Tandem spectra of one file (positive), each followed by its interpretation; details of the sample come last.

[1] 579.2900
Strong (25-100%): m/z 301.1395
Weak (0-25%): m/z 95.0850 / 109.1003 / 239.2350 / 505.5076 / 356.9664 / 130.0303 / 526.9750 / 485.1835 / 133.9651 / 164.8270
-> Small ions: 109.1003 C8H13+, 95.0850 C7H11+. Eluted at 5096 s.

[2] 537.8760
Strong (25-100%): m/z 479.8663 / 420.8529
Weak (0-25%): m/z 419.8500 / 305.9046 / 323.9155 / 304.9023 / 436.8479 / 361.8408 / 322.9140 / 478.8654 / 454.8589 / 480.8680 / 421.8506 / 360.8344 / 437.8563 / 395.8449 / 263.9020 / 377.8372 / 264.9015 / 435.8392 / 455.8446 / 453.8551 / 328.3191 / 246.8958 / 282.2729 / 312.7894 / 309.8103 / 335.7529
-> Likely inorganic or metal-containing ion. Confidence 0.80. Eluted at 5098 s.

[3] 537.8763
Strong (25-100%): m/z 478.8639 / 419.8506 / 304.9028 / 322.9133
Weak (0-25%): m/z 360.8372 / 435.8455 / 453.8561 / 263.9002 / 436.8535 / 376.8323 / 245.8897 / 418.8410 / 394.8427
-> Likely inorganic or metal-containing ion. Confidence 0.80. Eluted at 5111 s.

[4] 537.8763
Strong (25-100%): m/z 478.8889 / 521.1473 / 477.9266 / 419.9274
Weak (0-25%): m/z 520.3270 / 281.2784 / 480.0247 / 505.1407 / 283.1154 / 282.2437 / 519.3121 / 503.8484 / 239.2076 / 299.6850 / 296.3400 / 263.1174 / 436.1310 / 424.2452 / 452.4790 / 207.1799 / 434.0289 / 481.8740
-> Likely inorganic or metal-containing ion. This scan alone may not settle the call. Confidence 0.78. Eluted at 5112 s.

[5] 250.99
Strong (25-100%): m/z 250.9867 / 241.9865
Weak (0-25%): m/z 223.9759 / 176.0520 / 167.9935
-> Likely inorganic or metal-containing ion. Confidence 0.80. Eluted at 5154 s.

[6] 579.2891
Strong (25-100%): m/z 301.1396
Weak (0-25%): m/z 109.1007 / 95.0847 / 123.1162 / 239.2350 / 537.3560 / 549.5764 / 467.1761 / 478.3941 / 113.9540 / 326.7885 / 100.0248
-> Small ions: 123.1162 C9H15+, 109.1007 C8H13+, 95.0847 C7H11+. Eluted at 5158 s.

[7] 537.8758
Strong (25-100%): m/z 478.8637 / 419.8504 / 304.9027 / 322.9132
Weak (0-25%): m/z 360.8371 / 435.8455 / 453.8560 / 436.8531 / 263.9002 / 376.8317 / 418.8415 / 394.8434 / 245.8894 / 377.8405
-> Likely inorganic or metal-containing ion. Confidence 0.80. Eluted at 5175 s.

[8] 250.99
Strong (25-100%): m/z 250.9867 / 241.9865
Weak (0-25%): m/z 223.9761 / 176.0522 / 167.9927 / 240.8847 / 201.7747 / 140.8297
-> Likely inorganic or metal-containing ion. Confidence 0.80. Eluted at 5218 s.

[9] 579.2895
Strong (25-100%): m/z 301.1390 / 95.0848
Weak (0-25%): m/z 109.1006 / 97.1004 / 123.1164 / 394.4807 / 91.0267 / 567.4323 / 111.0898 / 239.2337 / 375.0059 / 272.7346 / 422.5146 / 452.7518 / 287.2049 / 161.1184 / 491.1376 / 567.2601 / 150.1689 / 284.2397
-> Small ions: 123.1164 C9H15+, 109.1006 C8H13+, 97.1004 C7H13+, 95.0848 C7H11+. Eluted at 5222 s.

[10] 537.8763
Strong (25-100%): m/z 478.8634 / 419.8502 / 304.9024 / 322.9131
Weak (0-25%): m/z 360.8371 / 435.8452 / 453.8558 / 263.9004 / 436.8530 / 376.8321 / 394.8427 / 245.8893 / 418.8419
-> Likely inorganic or metal-containing ion. Confidence 0.80. Eluted at 5239 s.

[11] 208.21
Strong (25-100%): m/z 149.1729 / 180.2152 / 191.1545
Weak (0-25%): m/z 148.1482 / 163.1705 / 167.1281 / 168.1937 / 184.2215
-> Unassigned. Eluted at 5247 s.

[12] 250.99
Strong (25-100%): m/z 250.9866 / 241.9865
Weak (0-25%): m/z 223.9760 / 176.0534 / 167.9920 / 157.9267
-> Likely inorganic or metal-containing ion. Confidence 0.80. Eluted at 5282 s.

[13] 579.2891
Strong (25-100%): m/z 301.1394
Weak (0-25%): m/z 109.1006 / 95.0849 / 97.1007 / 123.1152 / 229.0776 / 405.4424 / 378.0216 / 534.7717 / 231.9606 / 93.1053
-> Small ions: 109.1006 C8H13+, 97.1007 C7H13+, 95.0849 C7H11+. Eluted at 5287 s.

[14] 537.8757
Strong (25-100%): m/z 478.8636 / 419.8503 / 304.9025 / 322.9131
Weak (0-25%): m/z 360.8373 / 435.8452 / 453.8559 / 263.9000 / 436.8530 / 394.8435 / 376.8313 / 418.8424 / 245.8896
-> Likely inorganic or metal-containing ion. Confidence 0.80. Eluted at 5303 s.

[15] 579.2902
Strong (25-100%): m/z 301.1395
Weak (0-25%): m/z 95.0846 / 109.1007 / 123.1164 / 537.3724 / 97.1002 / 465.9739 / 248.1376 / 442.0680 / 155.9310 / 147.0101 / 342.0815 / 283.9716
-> Small ions: 123.1164 C9H15+, 109.1007 C8H13+, 97.1002 C7H13+, 95.0846 C7H11+. Eluted at 5351 s.

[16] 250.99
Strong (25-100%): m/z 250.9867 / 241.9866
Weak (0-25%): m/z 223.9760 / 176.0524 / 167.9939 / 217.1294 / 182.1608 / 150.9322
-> Likely inorganic or metal-containing ion. Confidence 0.80. Eluted at 5352 s.

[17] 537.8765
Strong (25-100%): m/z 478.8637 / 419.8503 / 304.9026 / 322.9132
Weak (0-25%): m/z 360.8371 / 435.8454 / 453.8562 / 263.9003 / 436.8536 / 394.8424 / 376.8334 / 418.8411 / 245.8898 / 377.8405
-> Likely inorganic or metal-containing ion. Confidence 0.80. Eluted at 5367 s.

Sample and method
Source: Homo sapiens
Instrument: LTQ Orbitrap Velos
Preparation in this study: MPLEx chloroform/methanol extraction, lipid (organic) phase analysed by LC-MS/MS on LTQ Orbitrap Velos, HSS T3 column, positive mode.
Material: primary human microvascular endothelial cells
Time: 12 h
Treatment: icMERS-CoV infection
Method: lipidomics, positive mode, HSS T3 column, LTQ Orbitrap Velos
Extract: MPLEx chloroform phase (lipids)
Study: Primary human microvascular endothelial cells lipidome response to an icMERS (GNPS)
